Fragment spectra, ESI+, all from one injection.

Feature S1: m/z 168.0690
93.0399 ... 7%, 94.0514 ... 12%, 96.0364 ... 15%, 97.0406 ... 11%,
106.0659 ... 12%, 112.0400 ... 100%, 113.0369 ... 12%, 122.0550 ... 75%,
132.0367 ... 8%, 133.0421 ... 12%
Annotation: No confident match or formula. Retention time: 341 s.

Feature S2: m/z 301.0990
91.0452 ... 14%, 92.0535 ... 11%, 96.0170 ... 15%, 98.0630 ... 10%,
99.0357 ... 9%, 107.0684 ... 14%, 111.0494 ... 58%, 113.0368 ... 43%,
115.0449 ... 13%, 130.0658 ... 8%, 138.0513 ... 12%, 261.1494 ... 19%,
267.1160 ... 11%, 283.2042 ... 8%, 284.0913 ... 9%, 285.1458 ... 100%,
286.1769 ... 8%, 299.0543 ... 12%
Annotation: Low-mass fragments fit 107.0684 C4H11O3+, 96.0170 C3H2N3O+. Retention time: 346 s.

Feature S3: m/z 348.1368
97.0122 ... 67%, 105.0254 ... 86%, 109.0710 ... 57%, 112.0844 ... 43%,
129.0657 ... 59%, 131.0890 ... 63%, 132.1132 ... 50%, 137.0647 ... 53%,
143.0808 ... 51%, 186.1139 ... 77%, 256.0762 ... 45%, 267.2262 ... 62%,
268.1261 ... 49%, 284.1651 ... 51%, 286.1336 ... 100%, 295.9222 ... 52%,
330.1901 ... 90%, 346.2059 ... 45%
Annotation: Low-mass fragments fit 132.1132 C5H14N3O+. Retention time: 347 s.

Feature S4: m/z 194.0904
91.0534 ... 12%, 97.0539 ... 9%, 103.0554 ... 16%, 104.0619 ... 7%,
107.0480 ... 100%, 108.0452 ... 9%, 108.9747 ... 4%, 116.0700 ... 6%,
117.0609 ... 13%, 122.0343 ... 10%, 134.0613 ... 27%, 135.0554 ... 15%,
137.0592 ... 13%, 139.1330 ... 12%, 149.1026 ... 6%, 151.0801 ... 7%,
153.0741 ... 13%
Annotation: Low-mass fragments fit 116.0700 C5H10NO2+. Formula candidates: C9H12N3O2+, score 0.08. Retention time: 347 s.

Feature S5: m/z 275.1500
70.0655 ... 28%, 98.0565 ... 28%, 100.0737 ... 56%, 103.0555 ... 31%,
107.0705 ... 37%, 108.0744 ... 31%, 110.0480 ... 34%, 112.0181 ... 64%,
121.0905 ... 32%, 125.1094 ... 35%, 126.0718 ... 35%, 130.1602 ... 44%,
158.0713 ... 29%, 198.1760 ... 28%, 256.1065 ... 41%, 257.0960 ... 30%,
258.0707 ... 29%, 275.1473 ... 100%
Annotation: Low-mass fragments fit 130.1602 C8H20N+, 70.0655 C4H8N+. Often a marker: 70.0655 (proline immonium); isomers are possible. Retention time: 348 s.

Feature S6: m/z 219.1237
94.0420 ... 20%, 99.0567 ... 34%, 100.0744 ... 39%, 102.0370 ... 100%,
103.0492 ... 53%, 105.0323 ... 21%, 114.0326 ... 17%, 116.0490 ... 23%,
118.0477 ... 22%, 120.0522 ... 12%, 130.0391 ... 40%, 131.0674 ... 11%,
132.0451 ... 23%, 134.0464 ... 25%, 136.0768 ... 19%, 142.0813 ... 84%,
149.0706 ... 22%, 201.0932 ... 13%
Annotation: Low-mass fragments fit 99.0567 C4H7N2O+. Retention time: 374 s.

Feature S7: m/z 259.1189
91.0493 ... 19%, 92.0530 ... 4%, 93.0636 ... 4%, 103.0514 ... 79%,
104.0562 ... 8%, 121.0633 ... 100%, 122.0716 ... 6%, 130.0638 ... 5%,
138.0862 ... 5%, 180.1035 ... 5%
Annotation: Formula candidates: C13H15N4O2+, score 0.52. The first would be C13H14N4O2 as [M+H]+. Retention time: 378 s.

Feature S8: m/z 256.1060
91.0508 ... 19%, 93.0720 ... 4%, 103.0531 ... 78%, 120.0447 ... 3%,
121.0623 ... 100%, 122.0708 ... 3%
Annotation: Formula candidates: C14H14N3O2+, score 0.13. Retention time: 378 s.

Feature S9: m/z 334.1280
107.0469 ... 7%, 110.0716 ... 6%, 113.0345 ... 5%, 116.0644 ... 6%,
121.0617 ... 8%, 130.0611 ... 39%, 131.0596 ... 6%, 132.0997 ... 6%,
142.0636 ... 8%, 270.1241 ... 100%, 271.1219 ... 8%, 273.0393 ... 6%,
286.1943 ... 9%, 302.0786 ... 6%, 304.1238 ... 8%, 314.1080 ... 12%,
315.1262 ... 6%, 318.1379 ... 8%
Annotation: Formula candidates: C17H21ClN3O2+, score 0.40. Retention time: 380 s.

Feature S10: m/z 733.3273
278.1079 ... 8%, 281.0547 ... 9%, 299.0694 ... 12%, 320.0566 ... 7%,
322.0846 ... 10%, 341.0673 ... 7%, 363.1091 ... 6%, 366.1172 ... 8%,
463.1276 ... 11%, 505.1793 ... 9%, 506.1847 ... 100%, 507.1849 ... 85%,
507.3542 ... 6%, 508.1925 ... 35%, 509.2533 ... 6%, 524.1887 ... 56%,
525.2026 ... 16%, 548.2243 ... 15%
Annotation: Formula candidates: C34H53O17+, score 0.25. Retention time: 389 s.

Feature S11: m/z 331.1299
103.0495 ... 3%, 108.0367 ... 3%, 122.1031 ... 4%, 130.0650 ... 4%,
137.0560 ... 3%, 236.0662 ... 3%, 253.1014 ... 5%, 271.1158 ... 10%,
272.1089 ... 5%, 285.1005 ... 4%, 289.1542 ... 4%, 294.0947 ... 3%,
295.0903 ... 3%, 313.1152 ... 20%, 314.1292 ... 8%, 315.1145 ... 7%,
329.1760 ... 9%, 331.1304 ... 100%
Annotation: Precursor loses H2O to 313.1152. Retention time: 412 s.

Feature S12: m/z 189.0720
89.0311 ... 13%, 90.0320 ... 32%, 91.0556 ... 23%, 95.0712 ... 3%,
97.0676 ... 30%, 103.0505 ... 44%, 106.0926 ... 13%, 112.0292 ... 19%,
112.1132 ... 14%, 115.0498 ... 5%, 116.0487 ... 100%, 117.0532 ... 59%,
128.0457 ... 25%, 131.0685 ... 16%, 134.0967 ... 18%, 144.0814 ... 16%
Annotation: Low-mass fragments fit 117.0532 C5H9O3+. Retention time: 414 s.

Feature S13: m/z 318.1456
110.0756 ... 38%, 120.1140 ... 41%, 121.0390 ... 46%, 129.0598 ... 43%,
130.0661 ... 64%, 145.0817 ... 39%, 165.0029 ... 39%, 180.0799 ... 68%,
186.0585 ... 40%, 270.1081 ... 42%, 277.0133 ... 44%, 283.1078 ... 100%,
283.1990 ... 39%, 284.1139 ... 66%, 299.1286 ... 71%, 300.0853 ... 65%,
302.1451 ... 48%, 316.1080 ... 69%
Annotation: Precursor loses H2O + NH3 to 283.1078. Low-mass fragments fit 120.1140 C4H14N3O+. Retention time: 416 s.

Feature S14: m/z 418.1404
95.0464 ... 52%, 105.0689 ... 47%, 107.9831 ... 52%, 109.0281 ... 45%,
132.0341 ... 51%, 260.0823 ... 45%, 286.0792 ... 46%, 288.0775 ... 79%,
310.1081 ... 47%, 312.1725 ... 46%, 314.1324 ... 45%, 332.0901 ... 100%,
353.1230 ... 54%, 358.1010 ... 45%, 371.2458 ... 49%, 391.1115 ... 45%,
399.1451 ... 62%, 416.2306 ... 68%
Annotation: No confident match or formula. Retention time: 420 s.

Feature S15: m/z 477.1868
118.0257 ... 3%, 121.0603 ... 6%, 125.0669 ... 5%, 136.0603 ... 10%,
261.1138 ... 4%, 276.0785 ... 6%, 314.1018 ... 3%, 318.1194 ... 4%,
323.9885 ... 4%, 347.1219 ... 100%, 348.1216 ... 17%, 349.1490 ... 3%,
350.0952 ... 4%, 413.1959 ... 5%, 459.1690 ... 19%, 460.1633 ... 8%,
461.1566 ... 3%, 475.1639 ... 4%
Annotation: Formula candidates: C23H29N2O9+, score 0.45. Retention time: 421 s.

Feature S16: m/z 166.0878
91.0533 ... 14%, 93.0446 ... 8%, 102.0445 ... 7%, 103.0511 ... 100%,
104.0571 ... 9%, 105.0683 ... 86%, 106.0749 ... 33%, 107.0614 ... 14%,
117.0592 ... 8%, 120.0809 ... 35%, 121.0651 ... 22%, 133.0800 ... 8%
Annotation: Precursor loses CH3NO to 121.0651, CH2O2 to 120.0809. Retention time: 423 s.

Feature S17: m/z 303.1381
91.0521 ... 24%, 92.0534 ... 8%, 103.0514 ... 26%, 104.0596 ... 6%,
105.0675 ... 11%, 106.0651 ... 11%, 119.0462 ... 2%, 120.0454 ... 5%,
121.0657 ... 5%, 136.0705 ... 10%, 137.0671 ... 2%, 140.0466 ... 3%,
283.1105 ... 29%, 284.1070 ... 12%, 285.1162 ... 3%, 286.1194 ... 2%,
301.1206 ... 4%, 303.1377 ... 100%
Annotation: Low-mass fragments fit 106.0651 C7H8N+. Formula candidates: C13H23N2O4S+, score 0.13. Retention time: 426 s.

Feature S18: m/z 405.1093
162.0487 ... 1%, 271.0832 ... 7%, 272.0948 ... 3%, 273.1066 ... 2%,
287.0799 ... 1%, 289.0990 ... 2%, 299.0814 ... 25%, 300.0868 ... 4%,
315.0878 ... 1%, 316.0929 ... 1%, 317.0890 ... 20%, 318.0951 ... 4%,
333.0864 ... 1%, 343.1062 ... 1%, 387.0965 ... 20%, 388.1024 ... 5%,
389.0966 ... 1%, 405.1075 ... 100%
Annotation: Precursor loses H2O to 387.0965. Tentative composition C22H17N2O6+. Retention time: 430 s.

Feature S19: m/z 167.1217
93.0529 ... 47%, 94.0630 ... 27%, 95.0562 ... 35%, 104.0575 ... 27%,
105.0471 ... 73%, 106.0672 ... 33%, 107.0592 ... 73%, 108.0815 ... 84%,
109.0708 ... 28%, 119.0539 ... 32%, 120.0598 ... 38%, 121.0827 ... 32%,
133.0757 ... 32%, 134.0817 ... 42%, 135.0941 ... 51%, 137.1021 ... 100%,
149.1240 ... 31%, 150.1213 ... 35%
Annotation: Precursor loses CH4O to 135.0941. Retention time: 445 s.

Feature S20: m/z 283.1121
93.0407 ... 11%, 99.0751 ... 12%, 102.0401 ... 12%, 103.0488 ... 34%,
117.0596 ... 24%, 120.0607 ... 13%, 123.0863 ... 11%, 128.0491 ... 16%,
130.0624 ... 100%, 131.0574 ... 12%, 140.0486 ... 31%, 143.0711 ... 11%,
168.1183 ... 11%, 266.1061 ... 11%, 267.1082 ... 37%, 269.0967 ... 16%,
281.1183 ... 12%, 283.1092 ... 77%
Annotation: Precursor loses C6H12O6 to 103.0488. Retention time: 457 s.

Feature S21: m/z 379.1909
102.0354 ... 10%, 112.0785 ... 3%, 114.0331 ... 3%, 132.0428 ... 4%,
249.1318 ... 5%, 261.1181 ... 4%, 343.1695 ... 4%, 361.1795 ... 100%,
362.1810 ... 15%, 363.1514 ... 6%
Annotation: Precursor loses H2O to 361.1795. Formula candidates: C16H31N2O6S+, score 0.19. Retention time: 458 s.

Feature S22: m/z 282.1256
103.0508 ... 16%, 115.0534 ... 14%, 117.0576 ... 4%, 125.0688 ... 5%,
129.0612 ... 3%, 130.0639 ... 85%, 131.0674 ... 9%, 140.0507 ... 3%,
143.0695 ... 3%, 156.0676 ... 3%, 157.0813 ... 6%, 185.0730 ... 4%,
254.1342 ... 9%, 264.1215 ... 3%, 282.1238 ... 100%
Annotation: Tentative composition C16H16N3O2+. Retention time: 466 s.

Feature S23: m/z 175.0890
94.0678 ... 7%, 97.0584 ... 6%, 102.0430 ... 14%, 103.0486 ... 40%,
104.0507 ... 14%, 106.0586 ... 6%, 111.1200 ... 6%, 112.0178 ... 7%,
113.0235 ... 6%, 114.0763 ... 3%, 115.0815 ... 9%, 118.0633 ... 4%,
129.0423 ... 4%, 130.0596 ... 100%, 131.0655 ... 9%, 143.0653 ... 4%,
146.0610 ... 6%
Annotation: C10H11N2O+; most likely C10H10N2O as [M+H]+. No structure assigned. Some main peaks are unassigned, so the spectrum may be mixed. Retention time: 472 s.

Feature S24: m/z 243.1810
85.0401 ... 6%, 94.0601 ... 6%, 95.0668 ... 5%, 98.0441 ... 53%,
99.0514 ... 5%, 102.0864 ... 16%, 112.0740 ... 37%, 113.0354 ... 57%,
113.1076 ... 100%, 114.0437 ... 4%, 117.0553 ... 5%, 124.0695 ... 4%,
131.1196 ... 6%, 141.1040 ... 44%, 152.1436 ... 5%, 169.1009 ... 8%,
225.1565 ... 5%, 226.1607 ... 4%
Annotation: Low-mass fragments fit 152.1436 C10H18N+, 113.1076 C6H13N2+, 85.0401 C3H5N2O+. Retention time: 472 s.

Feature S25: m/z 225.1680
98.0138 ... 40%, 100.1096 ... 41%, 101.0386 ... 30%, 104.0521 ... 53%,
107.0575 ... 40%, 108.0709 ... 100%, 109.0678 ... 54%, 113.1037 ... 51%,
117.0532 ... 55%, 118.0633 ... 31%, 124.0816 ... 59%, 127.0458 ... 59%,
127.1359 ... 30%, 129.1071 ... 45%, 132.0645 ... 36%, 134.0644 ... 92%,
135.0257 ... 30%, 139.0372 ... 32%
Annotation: Not annotated. Retention time: 474 s.

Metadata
Species: Bacteria (unidentified marine isolate)
Mass spectrometer: micrOTOF-Q II
Extract: ethyl acetate
Medium: A1 liquid medium
Material: bacterial culture extract
Insecticidal activity class: B
Method: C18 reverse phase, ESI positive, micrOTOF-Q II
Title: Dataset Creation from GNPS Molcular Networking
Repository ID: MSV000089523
